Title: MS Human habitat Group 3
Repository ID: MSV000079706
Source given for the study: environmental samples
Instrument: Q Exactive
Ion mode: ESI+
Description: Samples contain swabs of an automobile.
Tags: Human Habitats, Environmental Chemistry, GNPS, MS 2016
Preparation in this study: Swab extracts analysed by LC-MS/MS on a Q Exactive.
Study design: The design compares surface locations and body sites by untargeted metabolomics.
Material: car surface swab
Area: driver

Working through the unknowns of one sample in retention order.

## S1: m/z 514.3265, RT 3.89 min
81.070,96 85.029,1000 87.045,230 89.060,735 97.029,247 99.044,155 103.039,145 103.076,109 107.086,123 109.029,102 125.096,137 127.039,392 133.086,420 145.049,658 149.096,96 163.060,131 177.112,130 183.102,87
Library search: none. Formula candidates: C27H49NO6P+ (score 0.09, explains 100%). Low-mass fragments fit 127.039 C6H7O3+, 125.096 C8H13O+, 109.029 C6H5O2+, 107.086 C8H11+, 103.076 C5H11O2+, 103.039 C4H7O3+, 99.044 C5H7O2+, 97.029 C5H5O2+, 89.060 C4H9O2+, 87.045 C4H7O2+, 85.029 C4H5O2+, 81.070 C6H9+. Often a marker: 89.060 (polyethylene glycol unit); isomers are possible.

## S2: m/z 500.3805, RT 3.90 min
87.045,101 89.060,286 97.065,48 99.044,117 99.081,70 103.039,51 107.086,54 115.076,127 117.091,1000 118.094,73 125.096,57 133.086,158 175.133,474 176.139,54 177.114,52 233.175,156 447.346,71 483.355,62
Likely PPG (8), CC(O)COC(C)COC(C)COC(C)COC(C)COC(C)COC(C)COC(C)CO (C24H50O9, [M+NH4]+). Confidence 0.70.
Candidates for C24H50O9 [M+NH4]+, with the chance of each: 0.70 PPG (8), CC(O)COC(C)COC(C)COC(C)COC(C)COC(C)COC(C)COC(C)CO; 0.05 OCCCOCCCOCCCOCCCOCCCOCCCOCCCOCCCO; 0.04 CC(O)COC(C)COC(C)COC(C)COCC(C)OCC(C)OCC(C)OCC(C)O; 0.21 none of these
Annotated peaks: 483.355: C24H51O9+; 233.175: C12H25O4+; 175.133: C9H19O3+; 125.096: C8H13O+; 117.091: C6H13O2+; 115.076: C6H11O2+; 107.086: C8H11+; 103.039: C4H7O3+; 99.081: C6H11O+; 99.044: C5H7O2+; 97.065: C6H9O+; 89.060: C4H9O2+ (piece *COC(C)CO); 87.045: C4H7O2+

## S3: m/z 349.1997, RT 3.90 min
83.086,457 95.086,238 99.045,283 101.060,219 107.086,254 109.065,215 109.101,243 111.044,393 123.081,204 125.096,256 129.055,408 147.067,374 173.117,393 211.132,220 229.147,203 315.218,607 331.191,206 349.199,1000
Tentative composition C20H29O5+. Confidence 0.77.
Annotated peaks: 349.199: precursor; 331.191: C20H27O4+; 211.132: C12H19O3+; 173.117: C9H17O3+; 129.055: C6H9O3+; 125.096: C8H13O+; 123.081: C8H11O+; 111.044: C6H7O2+; 109.101: C8H13+; 109.065: C7H9O+; 107.086: C8H11+; 101.060: C5H9O2+; 99.045: C5H7O2+; 95.086: C7H11+; 83.086: C6H11+

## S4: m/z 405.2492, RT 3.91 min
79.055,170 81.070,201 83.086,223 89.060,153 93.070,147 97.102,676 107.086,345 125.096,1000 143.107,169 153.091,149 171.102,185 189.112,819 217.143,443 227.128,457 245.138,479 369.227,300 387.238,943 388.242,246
Tentative composition C20H37O8+.
Annotated peaks: 387.238: C20H35O7+; 369.227: C20H33O6+; 245.138: C12H21O5+; 227.128: C12H19O4+; 217.143: C11H21O4+; 189.112: C9H17O4+; 171.102: C9H15O3+; 153.091: C9H13O2+; 143.107: C8H15O2+; 125.096: C8H13O+; 107.086: C8H11+; 97.102: C7H13+; 93.070: C7H9+; 89.060: C4H9O2+; 83.086: C6H11+; 81.070: C6H9+; 79.055: C6H7+

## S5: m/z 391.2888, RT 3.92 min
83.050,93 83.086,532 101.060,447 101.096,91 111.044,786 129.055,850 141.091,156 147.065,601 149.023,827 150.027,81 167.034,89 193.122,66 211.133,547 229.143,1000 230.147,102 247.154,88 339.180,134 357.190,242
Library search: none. Formula candidates: C21H43O4S+ (score 0.09, explains 81%). Low-mass fragments fit 111.044 C6H7O2+, 101.096 C6H13O+, 101.060 C5H9O2+, 83.086 C6H11+, 83.050 C5H7O+.

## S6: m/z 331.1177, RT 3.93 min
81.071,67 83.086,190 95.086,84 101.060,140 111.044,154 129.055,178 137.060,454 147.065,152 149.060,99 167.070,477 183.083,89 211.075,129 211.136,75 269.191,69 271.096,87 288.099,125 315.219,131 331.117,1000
Ion C18H19O6+, likely [M+H]+ of C18H18O6; structure open. This scan alone may not settle the call. Confidence 0.74.
Annotated peaks: 331.117: precursor; 288.099: C16H16O5+•; 271.096: C16H15O4+; 211.075: C14H11O2+; 167.070: C9H11O3+; 149.060: C9H9O2+; 147.065: C6H11O4+; 137.060: C8H9O2+; 129.055: C6H9O3+; 111.044: C6H7O2+; 101.060: C5H9O2+; 95.086: C7H11+; 83.086: C6H11+; 81.071: C6H9+

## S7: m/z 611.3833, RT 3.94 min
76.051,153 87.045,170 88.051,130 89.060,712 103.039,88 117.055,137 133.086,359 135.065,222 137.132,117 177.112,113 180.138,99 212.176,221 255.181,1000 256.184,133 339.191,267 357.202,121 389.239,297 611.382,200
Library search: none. No formula scored well. Low-mass fragments fit 137.132 C10H17+, 117.055 C5H9O3+, 103.039 C4H7O3+, 89.060 C4H9O2+, 87.045 C4H7O2+. Often a marker: 89.060 (polyethylene glycol unit); isomers are possible.

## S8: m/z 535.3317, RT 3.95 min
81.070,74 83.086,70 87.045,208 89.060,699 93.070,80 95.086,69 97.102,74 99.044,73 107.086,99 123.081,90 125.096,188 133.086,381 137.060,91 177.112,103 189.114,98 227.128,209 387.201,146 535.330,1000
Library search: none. No formula scored well. Low-mass fragments fit 125.096 C8H13O+, 123.081 C8H11O+, 107.086 C8H11+, 99.044 C5H7O2+, 97.102 C7H13+, 95.086 C7H11+, 93.070 C7H9+, 89.060 C4H9O2+, 87.045 C4H7O2+, 83.086 C6H11+, 81.070 C6H9+. Often a marker: 89.060 (polyethylene glycol unit); isomers are possible.
